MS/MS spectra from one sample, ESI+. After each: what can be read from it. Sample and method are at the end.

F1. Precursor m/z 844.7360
233.188/31  269.214/22  287.252/53  313.278/37  523.474/941
545.441/94  547.464/43  549.503/81  551.482/49  571.472/287[C37H63O4+]
573.486/41[C37H65O4+]  575.533/63  577.518/999[C37H69O4+]  599.507/128  809.702/77[C53H93O5+]
827.723/607
Assignment: Ion formula C53H98NO6+; adduct and structure open. Class: Glycerolipids. This scan alone may not settle the call. Eluted at 1620 s.

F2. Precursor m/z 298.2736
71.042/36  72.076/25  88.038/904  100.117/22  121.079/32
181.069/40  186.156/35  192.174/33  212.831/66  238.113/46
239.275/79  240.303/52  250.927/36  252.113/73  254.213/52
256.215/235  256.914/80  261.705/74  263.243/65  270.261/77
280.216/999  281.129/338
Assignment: Tentative composition C18H36NO2+. Eluted at 531 s.

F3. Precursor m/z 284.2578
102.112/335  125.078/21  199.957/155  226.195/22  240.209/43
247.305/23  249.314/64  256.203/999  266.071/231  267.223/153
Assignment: Tentative composition C17H34NO2+. Some main peaks are unassigned, so the spectrum may be mixed. Eluted at 536 s.

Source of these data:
Organism or sample type: Homo sapiens
Method: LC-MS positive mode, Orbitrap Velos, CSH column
Extract: modified Folch chloroform/methanol
Material: plasma
Project: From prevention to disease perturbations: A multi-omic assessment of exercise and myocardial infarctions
